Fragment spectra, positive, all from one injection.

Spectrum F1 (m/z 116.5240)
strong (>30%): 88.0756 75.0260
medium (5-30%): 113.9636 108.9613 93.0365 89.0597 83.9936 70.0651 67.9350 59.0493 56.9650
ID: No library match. No formula scored well. RT = 14.5 min

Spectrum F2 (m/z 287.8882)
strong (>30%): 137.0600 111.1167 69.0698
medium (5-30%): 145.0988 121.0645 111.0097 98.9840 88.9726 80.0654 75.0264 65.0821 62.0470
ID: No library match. No formula scored well. Fragments with one fitting formula: 69.0698 C5H9+. RT = 14.5 min

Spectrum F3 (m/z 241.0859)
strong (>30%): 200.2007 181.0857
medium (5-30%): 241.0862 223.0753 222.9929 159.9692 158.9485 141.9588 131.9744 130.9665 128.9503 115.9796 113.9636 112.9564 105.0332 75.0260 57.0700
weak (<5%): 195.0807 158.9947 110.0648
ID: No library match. No formula scored well. Precursor loses H2O to 223.0753. Fragments with one fitting formula: 57.0700 C4H9+. RT = 14.5 min

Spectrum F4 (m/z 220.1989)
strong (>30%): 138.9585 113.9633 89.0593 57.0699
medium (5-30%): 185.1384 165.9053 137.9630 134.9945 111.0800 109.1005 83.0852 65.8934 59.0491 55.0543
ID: Ion formula probably C12H27O3+. The selected precursor is its M+1 isotope peak. RT = 14.6 min

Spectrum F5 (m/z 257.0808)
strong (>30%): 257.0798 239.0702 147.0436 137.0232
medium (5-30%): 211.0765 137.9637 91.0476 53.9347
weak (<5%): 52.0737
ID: Tentatively isoliquiritigenin, O=C(C=Cc1ccc(O)cc1)c1ccc(O)cc1O or a related isomer (C15H12O4, [M+H]+). (p = 0.64). RT = 14.6 min.
Assigned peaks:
- 137.0232 = C7H5O3+
- 147.0436 = C9H7O2+
- 239.0702 = C15H11O3+ (loss of H2O)
- 257.0798 = C15H13O4+ (precursor)
Chance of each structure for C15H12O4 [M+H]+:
- 0.19 isoliquiritigenin, O=C(C=Cc1ccc(O)cc1)c1ccc(O)cc1O
- 0.09 O=C1C(=C2C=CC(O)=CC2)COc2cc(O)ccc21
- 0.08 Liquiritigenin, O=C1CC(c2ccc(O)cc2)Oc2cc(O)ccc21
- 0.64 other

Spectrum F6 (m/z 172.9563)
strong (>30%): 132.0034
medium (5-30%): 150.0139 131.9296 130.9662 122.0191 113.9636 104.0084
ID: Likely inorganic or metal-containing ion. (p = 0.80). RT = 14.6 min

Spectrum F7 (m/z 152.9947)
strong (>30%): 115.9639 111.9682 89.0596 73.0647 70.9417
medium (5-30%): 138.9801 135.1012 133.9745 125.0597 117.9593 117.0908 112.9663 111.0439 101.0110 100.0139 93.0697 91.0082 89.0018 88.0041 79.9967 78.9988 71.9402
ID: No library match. No formula scored well. RT = 14.6 min

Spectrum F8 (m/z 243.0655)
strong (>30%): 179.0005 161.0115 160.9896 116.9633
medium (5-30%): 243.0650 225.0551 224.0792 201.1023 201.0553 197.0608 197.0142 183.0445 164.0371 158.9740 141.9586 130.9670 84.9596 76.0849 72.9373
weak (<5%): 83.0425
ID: Reads as iron adduct ion (FeC8H17N3O2+). (p = 0.58). RT = 14.7 min

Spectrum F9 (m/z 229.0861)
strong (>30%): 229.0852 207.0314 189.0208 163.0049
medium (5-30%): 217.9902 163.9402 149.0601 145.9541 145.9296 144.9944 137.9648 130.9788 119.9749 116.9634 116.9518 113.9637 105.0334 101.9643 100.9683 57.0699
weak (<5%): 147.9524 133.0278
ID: Likely inorganic or metal-containing ion. This scan alone may not settle the call. (p = 0.78). RT = 14.7 min

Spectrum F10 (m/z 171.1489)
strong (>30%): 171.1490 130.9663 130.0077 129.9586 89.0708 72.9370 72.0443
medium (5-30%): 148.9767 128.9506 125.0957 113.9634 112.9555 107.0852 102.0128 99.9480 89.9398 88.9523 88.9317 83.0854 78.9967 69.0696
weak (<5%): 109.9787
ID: The ion is C9H19N2O+. Much of the strong signal is not assigned to this ion. RT = 14.8 min

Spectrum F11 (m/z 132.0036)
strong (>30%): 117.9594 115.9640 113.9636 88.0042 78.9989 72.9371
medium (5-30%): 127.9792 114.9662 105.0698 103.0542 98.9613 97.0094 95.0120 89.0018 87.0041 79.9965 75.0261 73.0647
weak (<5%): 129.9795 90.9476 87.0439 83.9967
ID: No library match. No formula scored well. Fragments with one fitting formula: 95.0120 C5H3O2+. RT = 14.8 min

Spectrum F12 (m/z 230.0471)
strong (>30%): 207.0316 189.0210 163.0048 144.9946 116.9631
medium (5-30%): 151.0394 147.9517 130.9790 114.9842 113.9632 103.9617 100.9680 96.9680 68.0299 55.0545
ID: Likely metal adduct ion. (p = 0.51). RT = 14.8 min

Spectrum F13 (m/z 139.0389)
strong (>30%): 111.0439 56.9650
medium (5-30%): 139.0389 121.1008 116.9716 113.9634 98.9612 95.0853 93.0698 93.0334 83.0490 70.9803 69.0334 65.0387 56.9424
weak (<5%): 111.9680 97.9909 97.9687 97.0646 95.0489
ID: The ion is C7H7O3+. Much of the strong signal is not assigned to this ion. RT = 14.8 min

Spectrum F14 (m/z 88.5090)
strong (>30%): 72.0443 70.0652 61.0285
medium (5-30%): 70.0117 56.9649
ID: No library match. No formula scored well. RT = 15.0 min

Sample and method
Listed for the study as a whole: Aspergillaceae sp., Meruliaceae sp.
Mass spectrometer: Q Exactive Plus
Study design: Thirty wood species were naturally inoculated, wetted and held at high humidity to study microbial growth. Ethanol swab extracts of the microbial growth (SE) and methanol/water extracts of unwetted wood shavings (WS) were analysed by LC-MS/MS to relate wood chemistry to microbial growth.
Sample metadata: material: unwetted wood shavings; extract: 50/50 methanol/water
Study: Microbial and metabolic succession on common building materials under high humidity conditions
Tags: metabolomics, built environment, wood
Accession: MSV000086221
